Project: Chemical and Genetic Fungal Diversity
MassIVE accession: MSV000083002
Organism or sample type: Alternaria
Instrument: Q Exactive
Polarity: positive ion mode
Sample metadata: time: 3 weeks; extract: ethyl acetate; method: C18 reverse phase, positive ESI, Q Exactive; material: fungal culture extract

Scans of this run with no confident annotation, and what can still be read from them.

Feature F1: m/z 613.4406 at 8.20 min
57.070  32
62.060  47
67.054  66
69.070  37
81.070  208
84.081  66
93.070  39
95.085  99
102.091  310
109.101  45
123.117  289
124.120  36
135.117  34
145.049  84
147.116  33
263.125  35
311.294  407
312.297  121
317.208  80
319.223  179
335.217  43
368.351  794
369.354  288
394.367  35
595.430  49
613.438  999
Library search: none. Tentative formulas, best first: C33H61N2O8+, score 0.85. The first would be C33H60N2O8 as [M+H]+. If C33H61N2O8+: assigned ions: 368.351 C23H46NO2+, 311.294 C20H39O2+, 123.117 C9H15+, 102.091 C5H12NO+, 95.085 C7H11+, 81.070 C6H9+.

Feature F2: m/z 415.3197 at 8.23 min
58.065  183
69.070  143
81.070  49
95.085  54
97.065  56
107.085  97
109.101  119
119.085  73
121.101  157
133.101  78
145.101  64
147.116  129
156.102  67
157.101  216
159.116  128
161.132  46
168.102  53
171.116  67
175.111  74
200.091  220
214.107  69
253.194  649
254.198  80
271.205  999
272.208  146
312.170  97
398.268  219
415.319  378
Peaks explained: 271.205 C19H27O+, 253.194 C19H25+. [M+H]+ of C27H42O3; best candidate, uncertain: diosgenin, CC1CCC2(OC1)OC1CC3C4CC=C5CC(O)CCC5(C)C4CCC3(C)C1C2C.
Possible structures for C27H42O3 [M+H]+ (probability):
diosgenin, CC1CCC2(OC1)OC1CC3C4CC=C5CC(O)CCC5(C)C4CCC3(C)C1C2C 0.53
CC1CCC2(OC1)OC1CC3C4CC(O)C5CC=CCC5(C)C4CCC3(C)C1C2C 0.05
Pseudodiosgenin, CC1=C(CCC(C)CO)OC2CC3C4CC=C5CC(O)CCC5(C)C4CCC3(C)C12 0.04
something else 0.38

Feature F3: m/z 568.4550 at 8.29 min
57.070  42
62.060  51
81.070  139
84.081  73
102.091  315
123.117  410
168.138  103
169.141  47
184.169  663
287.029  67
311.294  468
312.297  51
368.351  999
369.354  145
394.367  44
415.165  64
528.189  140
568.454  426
Fragments: 368.351 C23H46NO2+, 311.294 C20H39O2+, 184.169 C11H22NO+. Tentative composition C33H62NO6+.

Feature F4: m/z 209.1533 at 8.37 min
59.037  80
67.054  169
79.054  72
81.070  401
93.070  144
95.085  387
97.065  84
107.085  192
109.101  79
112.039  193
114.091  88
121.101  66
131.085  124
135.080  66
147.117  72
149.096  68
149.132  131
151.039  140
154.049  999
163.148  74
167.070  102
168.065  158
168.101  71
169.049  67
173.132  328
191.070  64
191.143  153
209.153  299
Main product ions: 173.132 C13H17+, 107.085 C8H11+, 95.085 C7H11+, 81.070 C6H9+. Composition C13H21O2+; not identified further.

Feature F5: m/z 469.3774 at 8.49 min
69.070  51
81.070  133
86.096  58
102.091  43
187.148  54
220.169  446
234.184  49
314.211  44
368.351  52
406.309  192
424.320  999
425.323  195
Peaks explained: 424.320 C28H42NO2+, 220.169 C14H22NO+. C30H49N2O2+; most likely C30H48N2O2 as [M+H]+. No structure assigned.

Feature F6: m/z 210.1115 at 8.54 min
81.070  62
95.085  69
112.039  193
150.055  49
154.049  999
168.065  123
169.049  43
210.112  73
Fragment formulas: 154.049 C7H8NO3+, 112.039 C5H6NO2+. C11H16NO3+; most likely C11H15NO3 as [M+H]+. No structure assigned.

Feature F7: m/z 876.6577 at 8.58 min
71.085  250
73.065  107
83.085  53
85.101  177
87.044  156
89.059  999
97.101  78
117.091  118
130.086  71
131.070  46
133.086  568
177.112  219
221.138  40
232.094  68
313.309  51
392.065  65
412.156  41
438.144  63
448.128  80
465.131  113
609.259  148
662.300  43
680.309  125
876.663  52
Fragments: 133.086 C6H13O3+, 89.059 C4H9O2+. Tentatively CCCCCCCCCCCCCCCCOCCOCCOCCOCCOCCOCCOCCOCCOCCOCCOCCOCCOCCOCCO or a related isomer (C44H90O15, [M+NH4]+). Likely class: Organooxygen compounds.
Possible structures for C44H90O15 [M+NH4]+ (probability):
CCCCCCCCCCCCCCCCOCCOCCOCCOCCOCCOCCOCCOCCOCCOCCOCCOCCOCCOCCO 0.43
something else 0.57

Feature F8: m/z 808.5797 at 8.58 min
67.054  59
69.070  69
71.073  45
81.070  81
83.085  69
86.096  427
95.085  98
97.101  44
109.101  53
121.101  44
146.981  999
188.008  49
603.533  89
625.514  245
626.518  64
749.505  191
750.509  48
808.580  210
Main product ions: 749.505 C41H75NaO8P+, 146.981 C2H5NaO4P+, 95.085 C7H11+, 86.096 C5H12N+, 83.085 C6H11+, 81.070 C6H9+. C44H84NNaO8P+; most likely C44H84NO8P as [M+Na]+. No structure assigned. Likely class: Glycerophospholipids.

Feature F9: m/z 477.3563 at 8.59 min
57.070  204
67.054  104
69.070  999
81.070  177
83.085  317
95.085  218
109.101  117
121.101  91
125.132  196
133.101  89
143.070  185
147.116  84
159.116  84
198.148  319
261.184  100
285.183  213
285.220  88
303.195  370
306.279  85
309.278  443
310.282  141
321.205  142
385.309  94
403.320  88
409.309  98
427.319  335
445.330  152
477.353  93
Main product ions: 427.319 C28H43O3+, 309.278 C20H37O2+, 303.195 C19H27O3+, 95.085 C7H11+, 83.085 C6H11+, 69.070 C5H9+. C29H49O5+; most likely C29H48O5 as [M+H]+. No structure assigned. Likely class: Steroids and steroid derivatives.

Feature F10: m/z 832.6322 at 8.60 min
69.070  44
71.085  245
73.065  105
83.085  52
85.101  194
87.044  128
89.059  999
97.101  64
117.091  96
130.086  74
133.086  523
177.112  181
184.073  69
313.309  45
Main product ions: 133.086 C6H13O3+, 89.059 C4H9O2+, 71.085 C5H11+. Tentatively CCCCCCCCCCCCCCCCOCCOCCOCCOCCOCCOCCOCCOCCOCCOCCOCCOCCOCCO or a related isomer (C42H86O14, [M+NH4]+). Likely class: Organooxygen compounds.
Possible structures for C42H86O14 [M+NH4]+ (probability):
CCCCCCCCCCCCCCCCOCCOCCOCCOCCOCCOCCOCCOCCOCCOCCOCCOCCOCCO 0.56
something else 0.44

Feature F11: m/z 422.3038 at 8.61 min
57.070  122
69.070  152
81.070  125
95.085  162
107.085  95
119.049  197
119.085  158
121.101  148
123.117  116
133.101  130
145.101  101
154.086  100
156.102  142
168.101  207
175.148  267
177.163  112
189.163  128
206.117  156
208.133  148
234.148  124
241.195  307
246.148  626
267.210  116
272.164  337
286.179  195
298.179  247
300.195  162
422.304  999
Peaks explained: 272.164 C17H22NO2+, 246.148 C15H20NO2+, 241.195 C18H25+. Tentative composition C28H40NO2+.

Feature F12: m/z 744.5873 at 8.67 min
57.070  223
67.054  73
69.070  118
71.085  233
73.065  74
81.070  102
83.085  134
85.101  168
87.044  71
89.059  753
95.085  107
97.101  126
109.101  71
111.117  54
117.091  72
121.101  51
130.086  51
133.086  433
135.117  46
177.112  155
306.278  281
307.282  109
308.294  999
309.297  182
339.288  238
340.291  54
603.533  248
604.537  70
Tentative composition C42H83NO7P+. This spectrum alone may not be enough to confirm it.

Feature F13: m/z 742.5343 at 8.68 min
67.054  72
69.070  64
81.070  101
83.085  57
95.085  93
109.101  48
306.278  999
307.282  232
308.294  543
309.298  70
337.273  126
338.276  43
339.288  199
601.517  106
Assigned ions: 339.288 C21H39O3+, 308.294 C20H38NO+, 306.278 C20H36NO+. Tentatively LNAPE 18:1/N-18:2, CCCCCC=CCC=CCCCCCCCC(=O)NCCOP(=O)(O)OCC(O)COC(=O)CCCCCCCC=CCCCCCCCC or a related isomer (C41H76NO8P, [M+H]+).
Possible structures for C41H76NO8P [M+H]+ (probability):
LNAPE 18:1/N-18:2, CCCCCC=CCC=CCCCCCCCC(=O)NCCOP(=O)(O)OCC(O)COC(=O)CCCCCCCC=CCCCCCCCC 0.56
something else 0.44

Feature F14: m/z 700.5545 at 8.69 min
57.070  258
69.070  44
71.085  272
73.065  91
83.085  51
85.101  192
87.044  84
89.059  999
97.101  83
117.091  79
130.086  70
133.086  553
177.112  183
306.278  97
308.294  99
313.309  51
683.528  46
Assigned ions: 133.086 C6H13O3+, 89.059 C4H9O2+, 71.085 C5H11+. Tentatively CCCCCCCCCCCCCCCCOCCOCCOCCOCCOCCOCCOCCOCCOCCOCCO or a related isomer (C36H74O11, [M+NH4]+). Likely class: Organooxygen compounds.
Possible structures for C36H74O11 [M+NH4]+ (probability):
CCCCCCCCCCCCCCCCOCCOCCOCCOCCOCCOCCOCCOCCOCCOCCO 0.40
something else 0.60

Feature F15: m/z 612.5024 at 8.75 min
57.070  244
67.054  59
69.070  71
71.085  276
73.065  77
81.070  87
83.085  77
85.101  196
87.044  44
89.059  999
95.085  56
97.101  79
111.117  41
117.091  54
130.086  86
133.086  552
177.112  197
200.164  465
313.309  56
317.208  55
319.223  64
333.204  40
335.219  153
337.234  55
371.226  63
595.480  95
Tentative composition C32H70NO9+.

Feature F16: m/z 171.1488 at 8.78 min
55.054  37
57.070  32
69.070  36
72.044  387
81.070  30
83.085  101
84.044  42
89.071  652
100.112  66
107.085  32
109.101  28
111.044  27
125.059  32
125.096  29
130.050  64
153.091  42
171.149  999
Fragment formulas: 89.071 C3H9N2O+, 72.044 C3H6NO+. [M+H]+ of C9H18N2O; best candidate, uncertain: 3-Cyclohexyl-1,1-dimethylurea, CN(C)C(=O)NC1CCCCC1.
Possible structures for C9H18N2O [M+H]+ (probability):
3-Cyclohexyl-1,1-dimethylurea, CN(C)C(=O)NC1CCCCC1 0.63
something else 0.37

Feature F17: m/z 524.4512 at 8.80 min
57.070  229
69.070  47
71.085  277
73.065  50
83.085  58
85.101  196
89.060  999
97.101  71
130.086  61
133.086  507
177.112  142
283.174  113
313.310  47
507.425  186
Assigned ions: 85.101 C6H13+, 71.085 C5H11+, 57.070 C4H9+. Tentatively CCCCCCCCCCCCCCCCOCCOCCOCCOCCOCCOCCO or a related isomer (C28H58O7, [M+NH4]+). Likely class: Organooxygen compounds.
Possible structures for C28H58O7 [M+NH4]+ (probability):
CCCCCCCCCCCCCCCCOCCOCCOCCOCCOCCOCCO 0.64
something else 0.36

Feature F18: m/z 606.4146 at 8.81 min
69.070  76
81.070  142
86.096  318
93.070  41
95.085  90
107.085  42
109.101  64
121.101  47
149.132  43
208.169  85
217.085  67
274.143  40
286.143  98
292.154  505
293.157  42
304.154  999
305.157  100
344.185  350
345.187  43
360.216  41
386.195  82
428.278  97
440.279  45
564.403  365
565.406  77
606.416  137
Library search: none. Tentative formulas, best first: C38H56NO5+, score 0.48. Precursor loses C2H2O to 564.403. By mass alone: 109.101 C8H13+, 95.085 C7H11+, 86.096 C5H12N+, 81.070 C6H9+, 69.070 C5H9+.

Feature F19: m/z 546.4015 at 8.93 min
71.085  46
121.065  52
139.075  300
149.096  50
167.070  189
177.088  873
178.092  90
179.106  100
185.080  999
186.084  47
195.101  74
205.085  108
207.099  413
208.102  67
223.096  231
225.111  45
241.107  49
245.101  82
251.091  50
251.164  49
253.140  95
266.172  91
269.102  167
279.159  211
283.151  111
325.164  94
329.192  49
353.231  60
Assigned ions: 223.096 C12H15O4+, 185.080 C9H13O4+, 139.075 C8H11O2+. Tentative composition C29H56NO8+.
